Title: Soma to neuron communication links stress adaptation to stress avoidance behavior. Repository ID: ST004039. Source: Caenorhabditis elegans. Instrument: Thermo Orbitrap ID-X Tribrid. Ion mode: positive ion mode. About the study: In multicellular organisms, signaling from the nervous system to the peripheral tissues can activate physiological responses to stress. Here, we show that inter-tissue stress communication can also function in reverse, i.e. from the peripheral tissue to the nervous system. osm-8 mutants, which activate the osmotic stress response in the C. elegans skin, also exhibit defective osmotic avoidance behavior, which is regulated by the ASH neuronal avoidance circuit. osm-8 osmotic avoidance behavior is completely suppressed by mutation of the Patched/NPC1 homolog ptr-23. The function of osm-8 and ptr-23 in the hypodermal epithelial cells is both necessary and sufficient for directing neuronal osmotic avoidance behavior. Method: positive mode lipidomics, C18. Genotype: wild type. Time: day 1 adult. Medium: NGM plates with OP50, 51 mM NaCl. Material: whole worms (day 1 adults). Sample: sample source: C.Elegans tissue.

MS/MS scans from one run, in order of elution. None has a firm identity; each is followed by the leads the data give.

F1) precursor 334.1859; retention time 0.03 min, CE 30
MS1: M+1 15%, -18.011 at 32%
57.0334	29	C3H5O+
69.0699	21	C5H9+
95.0846	22	C7H11+
97.0647	100	C6H9O+
99.0443	27	C5H7O2+
101.0599	45	C5H9O2+
111.0801	24	C7H11O+
113.0597	55	C6H9O2+
115.0758	42	C6H11O2+
123.0798	29	C8H11O+
131.0700	42	C6H11O3+
139.0758	20	C8H11O2+
149.0612	21
316.2629	21
-> Likely formula C15H24O7 ([M+NH4]+, ion C15H28NO7+).

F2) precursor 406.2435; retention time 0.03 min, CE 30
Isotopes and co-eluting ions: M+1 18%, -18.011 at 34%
77.8759	64
88.1117	100
169.0854	85	C9H13O3+
359.7795	71
-> Tentative composition C19H36NO8+. A better scan would help confirm this.

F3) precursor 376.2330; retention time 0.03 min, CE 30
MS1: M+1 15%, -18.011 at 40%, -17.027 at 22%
88.1118	93	C5H14N+
97.0650	62	C6H9O+
99.0440	100	C5H7O2+
113.0596	74	C6H9O2+
367.3485	44
-> Tentative composition C18H34NO7+. A better scan would help confirm this.

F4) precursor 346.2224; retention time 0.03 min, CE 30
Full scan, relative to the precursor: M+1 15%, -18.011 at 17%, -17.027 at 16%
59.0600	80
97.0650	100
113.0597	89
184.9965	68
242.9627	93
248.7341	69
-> Tentative composition C17H32NO6+. A better scan would help confirm this.

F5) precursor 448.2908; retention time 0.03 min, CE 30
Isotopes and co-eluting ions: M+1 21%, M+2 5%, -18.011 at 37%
56.0792	21
88.1119	100	C5H14N+
97.0647	26	C6H9O+
99.0444	22	C5H7O2+
123.0807	34	C8H11O+
197.1846	21
248.1742	19
-> Tentative composition C22H42NO8+.

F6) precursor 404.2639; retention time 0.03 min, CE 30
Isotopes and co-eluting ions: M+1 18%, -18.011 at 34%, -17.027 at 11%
59.0601	45
66.0695	38
88.1120	100	C5H14N+
97.0646	46	C6H9O+
99.0434	51	C5H7O2+
212.0694	44
-> Tentative composition C20H38NO7+. A better scan would help confirm this.

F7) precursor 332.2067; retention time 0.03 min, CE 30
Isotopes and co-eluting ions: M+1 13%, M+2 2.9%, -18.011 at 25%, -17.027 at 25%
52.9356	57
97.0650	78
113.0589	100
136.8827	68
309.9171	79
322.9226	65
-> Tentative composition C16H30NO6+. A better scan would help confirm this. Much of the strong signal is not assigned to this ion.

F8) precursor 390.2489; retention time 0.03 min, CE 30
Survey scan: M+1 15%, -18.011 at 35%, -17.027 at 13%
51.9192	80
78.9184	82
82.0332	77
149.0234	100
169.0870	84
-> Tentative composition C19H36NO7+. A better scan would help confirm this. Much of the strong signal is not assigned to this ion.

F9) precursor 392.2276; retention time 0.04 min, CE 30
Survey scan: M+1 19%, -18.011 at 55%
59.0604	34
82.8664	29
88.1122	100	C5H14N+
97.0648	52	C6H9O+
98.1065	32
99.0441	66	C5H7O2+
101.0596	57	C5H9O2+
113.0593	56	C6H9O2+
115.0751	44	C6H11O2+
149.0241	56
150.0279	45
-> Tentative composition C18H34NO8+.

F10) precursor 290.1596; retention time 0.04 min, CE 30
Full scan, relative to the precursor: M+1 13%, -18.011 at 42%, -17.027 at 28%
101.0596	20	C5H9O2+
111.0450	19
127.0750	18	C7H11O2+
169.0855	100	C9H13O3+
227.1273	30	C12H19O4+
-> Tentative composition C13H24NO6+.

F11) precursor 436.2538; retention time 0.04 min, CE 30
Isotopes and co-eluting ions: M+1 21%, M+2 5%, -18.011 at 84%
53.0347	53
97.0643	69	C6H9O+
99.0442	100	C5H7O2+
101.0594	66	C5H9O2+
344.6985	59
-> Likely formula C20H34O9 ([M+NH4]+, ion C20H38NO9+). A better scan would help confirm this.

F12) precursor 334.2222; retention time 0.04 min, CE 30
54.9430	20
59.0491	22	C3H7O+
95.0857	21	C7H11+
97.0644	100	C6H9O+
101.0593	38	C5H9O2+
109.0643	27	C7H9O+
111.0316	17
111.0801	25	C7H11O+
113.0599	50	C6H9O2+
123.0809	36	C8H11O+
131.0705	31	C6H11O3+
149.0588	23	C9H9O2+
198.0881	18
-> Likely formula C16H28O6 ([M+NH4]+, ion C16H32NO6+). The spectrum may be mixed.

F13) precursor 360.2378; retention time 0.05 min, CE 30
88.1121	100	C5H14N+
97.0643	41	C6H9O+
104.9922	37
109.1009	37	C8H13+
123.0812	41	C8H11O+
213.1071	36
-> Tentative composition C18H34NO6+. A better scan would help confirm this. The spectrum may be mixed.

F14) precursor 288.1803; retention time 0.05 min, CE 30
88.0754	40	C4H10NO+
104.0858	20
106.0862	100	C4H12NO2+
227.2005	25
-> Ion formula C14H26NO5+; adduct and structure open. A better scan would help confirm this. The spectrum may be mixed.

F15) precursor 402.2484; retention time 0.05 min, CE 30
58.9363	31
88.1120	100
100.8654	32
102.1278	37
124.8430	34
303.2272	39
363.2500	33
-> Tentative composition C20H36NO7+. This ion alone may not settle the call. The spectrum may be mixed.

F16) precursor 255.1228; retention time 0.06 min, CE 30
109.1014	81	C8H13+
111.0441	99	C6H7O2+
123.0800	77	C8H11O+
137.0964	100	C9H13O+
-> Tentative composition C13H19O5+. The spectrum may be mixed.
Possible structures for C13H18O5 [M+H]+ (probability): 18% COCOC(=O)C1C(C)C=CC2COC(=O)C21C; 4% COC(=O)C(C(=O)OC)C1(C)CC(=O)C(C)=C1C; 78% other

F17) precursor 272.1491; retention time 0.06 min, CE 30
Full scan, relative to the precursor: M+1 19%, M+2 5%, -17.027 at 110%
99.0438	33	C5H7O2+
111.0437	67	C6H7O2+
167.1073	100	C10H15O2+
255.1248	38
-> Likely formula C13H18O5 ([M+NH4]+, ion C13H22NO5+). A better scan would help confirm this.

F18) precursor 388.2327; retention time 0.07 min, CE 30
74.0962	18	C4H12N+
88.1118	100	C5H14N+
191.1966	17
214.0155	19
-> Tentative composition C19H34NO7+. This ion alone may not settle the call. The spectrum may be mixed.

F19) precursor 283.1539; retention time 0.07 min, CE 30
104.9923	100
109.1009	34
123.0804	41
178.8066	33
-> Tentative composition C15H23O5+. This ion alone may not settle the call. Much of the strong signal is not assigned to this ion. The spectrum may be mixed.

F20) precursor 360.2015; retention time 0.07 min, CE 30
88.1121	100	C5H14N+
97.0647	37	C6H9O+
99.0442	46	C5H7O2+
107.1111	30
109.9097	32
123.0802	33	C8H11O+
241.2448	34
-> Tentative composition C17H30NO7+. A better scan would help confirm this. The spectrum may be mixed.

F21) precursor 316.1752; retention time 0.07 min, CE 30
83.0235	68
88.1118	100
111.0438	93	C6H7O2+
290.8019	78
-> Ion formula C15H26NO6+; adduct and structure open. A better scan would help confirm this. The spectrum may be mixed.

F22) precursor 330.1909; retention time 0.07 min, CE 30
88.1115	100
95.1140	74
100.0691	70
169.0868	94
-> Tentative composition C16H28NO6+. The spectrum may be mixed.

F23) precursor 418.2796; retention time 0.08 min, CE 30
59.0604	47
87.0473	49
88.1116	100	C5H14N+
97.0646	53	C6H9O+
99.0439	46	C5H7O2+
-> Tentative composition C21H40NO7+. A better scan would help confirm this. The spectrum may be mixed.

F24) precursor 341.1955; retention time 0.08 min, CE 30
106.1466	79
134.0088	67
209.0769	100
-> Tentative composition C18H29O6+. A better scan would help confirm this. Much of the strong signal is not assigned to this ion. The spectrum may be mixed.

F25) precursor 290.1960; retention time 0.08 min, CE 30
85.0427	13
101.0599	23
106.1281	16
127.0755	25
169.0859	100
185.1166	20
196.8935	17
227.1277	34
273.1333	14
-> Likely formula C14H24O5 ([M+NH4]+, ion C14H28NO5+). Much of the strong signal is not assigned to this ion. The spectrum may be mixed.

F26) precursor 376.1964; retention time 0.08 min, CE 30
88.1120	100
97.0645	56	C6H9O+
99.0439	37	C5H7O2+
113.0591	46	C6H9O2+
123.0803	42	C8H11O+
161.1734	34
-> Tentative composition C17H30NO8+. The spectrum may be mixed.

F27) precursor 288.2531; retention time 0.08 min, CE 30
88.0756	48	C4H10NO+
92.0544	21
99.0295	22
106.0861	100	C4H12NO2+
113.0589	26	C6H9O2+
123.0807	29	C8H11O+
195.1752	23
269.2792	21
283.6915	20
-> Tentatively Lauryl diethanolamide, CCCCCCCCCCCC(=O)N(CCO)CCO or a related isomer (C16H33NO3, [M+H]+). The spectrum may be mixed.
Possible structures for C16H33NO3 [M+H]+ (probability): 47% Lauryl diethanolamide, CCCCCCCCCCCC(=O)N(CCO)CCO; 53% other

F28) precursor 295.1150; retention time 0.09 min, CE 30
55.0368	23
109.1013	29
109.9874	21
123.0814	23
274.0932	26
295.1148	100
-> Ion formula C13H20NaO6+; adduct and structure open. This ion alone may not settle the call. The spectrum may be mixed.

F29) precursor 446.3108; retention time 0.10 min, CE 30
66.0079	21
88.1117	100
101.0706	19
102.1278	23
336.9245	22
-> Small ions: 102.1278 C6H16N+, 101.0706 C4H9N2O+, 88.1117 C5H14N+. The spectrum may be mixed.
